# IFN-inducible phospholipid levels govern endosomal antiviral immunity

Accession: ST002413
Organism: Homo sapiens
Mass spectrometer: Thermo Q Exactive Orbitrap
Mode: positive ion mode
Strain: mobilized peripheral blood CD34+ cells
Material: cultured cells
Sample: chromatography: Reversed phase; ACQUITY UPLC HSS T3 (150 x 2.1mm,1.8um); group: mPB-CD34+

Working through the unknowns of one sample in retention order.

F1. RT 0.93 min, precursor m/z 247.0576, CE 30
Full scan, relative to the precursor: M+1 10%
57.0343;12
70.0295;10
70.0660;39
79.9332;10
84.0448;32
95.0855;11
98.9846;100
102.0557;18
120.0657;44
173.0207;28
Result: Small ions: 120.0657 C4H10NO3+, 102.0557 C4H8NO2+, 95.0855 C7H11+, 84.0448 C4H6NO+, 70.0295 C3H4NO+, 57.0343 C3H5O+.

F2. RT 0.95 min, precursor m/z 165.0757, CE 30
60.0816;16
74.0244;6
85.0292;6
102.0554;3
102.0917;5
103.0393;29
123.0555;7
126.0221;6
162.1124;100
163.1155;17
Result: Tentative composition C6H13O5+. Some main peaks are unassigned, so the spectrum may be mixed. The spectrum may be mixed.

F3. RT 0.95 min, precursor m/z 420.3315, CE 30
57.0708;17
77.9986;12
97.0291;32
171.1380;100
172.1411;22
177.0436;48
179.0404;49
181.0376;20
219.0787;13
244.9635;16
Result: Tentative composition C22H46NO6+. The spectrum may be mixed.

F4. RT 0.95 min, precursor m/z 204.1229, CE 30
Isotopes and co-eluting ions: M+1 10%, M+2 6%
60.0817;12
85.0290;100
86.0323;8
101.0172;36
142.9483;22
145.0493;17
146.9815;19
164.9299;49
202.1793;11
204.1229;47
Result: Tentatively Acetylcarnitine, CC(=O)OC(CC(=O)O)C[N+](C)(C)C (C9H18NO4, [M]+).

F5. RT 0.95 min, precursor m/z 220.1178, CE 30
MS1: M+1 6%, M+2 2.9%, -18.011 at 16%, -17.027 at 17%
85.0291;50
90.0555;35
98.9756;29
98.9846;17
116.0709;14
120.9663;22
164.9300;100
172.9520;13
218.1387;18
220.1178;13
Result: Tentative composition C9H18NO5+. Some main peaks are unassigned, so the spectrum may be mixed.

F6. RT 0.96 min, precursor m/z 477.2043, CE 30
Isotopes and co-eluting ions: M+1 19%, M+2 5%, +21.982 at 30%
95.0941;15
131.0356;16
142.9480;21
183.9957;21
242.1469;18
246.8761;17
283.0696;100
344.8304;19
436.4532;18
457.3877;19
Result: Tentative composition C16H37N4O8S2+. Another ion of the same compound would help confirm this.

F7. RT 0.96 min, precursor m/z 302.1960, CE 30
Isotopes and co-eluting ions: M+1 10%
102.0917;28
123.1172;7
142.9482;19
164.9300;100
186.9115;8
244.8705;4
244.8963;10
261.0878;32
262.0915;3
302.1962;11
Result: Small ions: 123.1172 C9H15+, 102.0917 C5H12NO+.

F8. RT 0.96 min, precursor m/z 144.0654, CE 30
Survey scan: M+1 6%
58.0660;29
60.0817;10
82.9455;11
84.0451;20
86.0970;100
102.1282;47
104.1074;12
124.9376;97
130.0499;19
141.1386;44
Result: Tentative composition C6H10NO3+. The call may need more than this one scan. Some main peaks are unassigned, so the spectrum may be mixed.

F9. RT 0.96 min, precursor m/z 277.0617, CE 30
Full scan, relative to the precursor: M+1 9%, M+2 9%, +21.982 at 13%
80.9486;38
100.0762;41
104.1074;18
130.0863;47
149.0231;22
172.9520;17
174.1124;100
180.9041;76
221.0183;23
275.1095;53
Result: Composition C8H18KN2O4S+; not identified further. Another ion of the same compound would help confirm this.

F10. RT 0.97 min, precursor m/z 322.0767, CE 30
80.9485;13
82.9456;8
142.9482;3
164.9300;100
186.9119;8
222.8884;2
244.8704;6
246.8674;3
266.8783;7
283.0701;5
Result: Composition C11H16NO10+; not identified further. This scan alone may not settle the call. Some main peaks are unassigned, so the spectrum may be mixed.

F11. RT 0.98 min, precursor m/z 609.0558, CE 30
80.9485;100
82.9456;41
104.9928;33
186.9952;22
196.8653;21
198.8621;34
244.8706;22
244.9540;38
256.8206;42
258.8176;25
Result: Likely inorganic or metal-containing ion. Confidence 0.65.

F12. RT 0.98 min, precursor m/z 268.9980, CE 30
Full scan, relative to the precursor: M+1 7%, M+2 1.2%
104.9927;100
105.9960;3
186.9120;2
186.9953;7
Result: Reads as salt cluster ion (C6H9O6Na4+). Confidence 0.97.

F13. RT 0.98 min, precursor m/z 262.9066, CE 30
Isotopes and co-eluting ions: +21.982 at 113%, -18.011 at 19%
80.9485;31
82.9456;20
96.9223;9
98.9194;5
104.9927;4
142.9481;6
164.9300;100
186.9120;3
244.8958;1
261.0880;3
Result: Likely inorganic or metal-containing ion. Confidence 0.80.

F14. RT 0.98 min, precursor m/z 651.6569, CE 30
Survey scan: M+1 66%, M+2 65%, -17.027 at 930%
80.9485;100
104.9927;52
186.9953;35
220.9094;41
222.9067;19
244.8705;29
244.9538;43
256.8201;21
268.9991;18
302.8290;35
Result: Likely inorganic or metal-containing ion. Confidence 0.65.

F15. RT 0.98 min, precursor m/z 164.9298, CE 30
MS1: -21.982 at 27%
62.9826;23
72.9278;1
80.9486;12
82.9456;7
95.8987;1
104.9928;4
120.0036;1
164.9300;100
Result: Likely inorganic or metal-containing ion. Confidence 0.80.

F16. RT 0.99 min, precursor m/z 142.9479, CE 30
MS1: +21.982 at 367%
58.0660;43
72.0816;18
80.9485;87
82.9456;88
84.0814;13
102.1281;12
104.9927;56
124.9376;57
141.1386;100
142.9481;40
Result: Neutral losses: H2O to 124.9376.

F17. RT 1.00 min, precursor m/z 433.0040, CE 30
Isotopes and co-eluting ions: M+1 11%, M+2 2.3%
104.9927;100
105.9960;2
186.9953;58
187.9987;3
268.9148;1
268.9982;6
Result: Reads as salt cluster ion (C10H15O10Na6+). Confidence 0.87.

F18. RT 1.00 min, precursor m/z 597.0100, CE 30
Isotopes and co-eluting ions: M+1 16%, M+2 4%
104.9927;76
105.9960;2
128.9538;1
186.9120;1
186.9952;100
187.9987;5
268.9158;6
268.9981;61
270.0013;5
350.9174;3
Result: Reads as salt cluster ion (C14H21O14Na8+). Confidence 0.92.

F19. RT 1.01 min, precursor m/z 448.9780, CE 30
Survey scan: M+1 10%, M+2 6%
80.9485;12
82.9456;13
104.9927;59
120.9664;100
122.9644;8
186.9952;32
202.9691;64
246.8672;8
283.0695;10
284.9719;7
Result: Likely inorganic or metal-containing ion. Confidence 0.80.

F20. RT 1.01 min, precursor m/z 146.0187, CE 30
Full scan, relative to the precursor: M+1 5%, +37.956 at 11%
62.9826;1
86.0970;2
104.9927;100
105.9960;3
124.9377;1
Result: Reads as salt cluster ion (C4H6NO2Na2+). Confidence 0.97.

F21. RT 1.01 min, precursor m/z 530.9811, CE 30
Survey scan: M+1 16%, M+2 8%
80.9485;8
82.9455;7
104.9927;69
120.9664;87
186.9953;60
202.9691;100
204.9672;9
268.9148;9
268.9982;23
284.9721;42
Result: Likely inorganic or metal-containing ion. Confidence 0.80.

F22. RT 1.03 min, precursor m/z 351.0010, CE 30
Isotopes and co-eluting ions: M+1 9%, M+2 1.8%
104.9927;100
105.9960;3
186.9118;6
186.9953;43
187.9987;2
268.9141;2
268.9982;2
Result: Reads as salt cluster ion (C8H12O8Na5+). Confidence 0.97.

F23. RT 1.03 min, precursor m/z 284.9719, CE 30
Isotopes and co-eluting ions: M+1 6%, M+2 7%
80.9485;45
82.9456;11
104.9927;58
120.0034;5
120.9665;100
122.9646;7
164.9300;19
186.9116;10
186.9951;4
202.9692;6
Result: Likely inorganic or metal-containing ion. Confidence 0.80.

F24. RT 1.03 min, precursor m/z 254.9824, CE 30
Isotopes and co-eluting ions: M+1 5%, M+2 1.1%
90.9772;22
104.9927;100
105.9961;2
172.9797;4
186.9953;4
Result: Reads as salt cluster ion (C5H7O6Na4+). Confidence 0.97.

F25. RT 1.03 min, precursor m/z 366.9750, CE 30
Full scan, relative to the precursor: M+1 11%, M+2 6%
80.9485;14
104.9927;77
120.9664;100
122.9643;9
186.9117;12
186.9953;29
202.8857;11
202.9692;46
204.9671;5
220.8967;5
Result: Reads as salt cluster ion (C6H12O10PNa4+). Confidence 0.93.

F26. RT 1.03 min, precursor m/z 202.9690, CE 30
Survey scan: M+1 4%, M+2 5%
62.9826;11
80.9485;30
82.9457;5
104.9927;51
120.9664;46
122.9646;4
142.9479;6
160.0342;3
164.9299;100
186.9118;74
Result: Likely inorganic or metal-containing ion. Confidence 0.80.

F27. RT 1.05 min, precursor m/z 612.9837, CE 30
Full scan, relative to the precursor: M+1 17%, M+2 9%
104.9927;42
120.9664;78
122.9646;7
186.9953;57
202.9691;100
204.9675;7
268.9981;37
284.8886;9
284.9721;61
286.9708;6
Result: Likely inorganic or metal-containing ion. Confidence 0.80.

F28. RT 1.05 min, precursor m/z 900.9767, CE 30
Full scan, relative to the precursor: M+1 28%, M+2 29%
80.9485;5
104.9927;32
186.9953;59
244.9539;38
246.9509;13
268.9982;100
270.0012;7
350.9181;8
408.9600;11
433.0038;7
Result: Reads as salt cluster ion (C20H30O20ClNa12+). Confidence 0.88.

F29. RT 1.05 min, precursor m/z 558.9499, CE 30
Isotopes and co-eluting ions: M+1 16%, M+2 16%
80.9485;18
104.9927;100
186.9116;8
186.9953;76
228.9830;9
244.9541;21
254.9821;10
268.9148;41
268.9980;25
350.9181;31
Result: Likely inorganic or metal-containing ion. Confidence 0.80.

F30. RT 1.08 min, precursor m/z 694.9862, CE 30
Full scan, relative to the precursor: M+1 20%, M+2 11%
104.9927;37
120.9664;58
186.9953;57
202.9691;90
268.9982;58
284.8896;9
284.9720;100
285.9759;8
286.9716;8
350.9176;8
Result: Likely inorganic or metal-containing ion. Confidence 0.80.
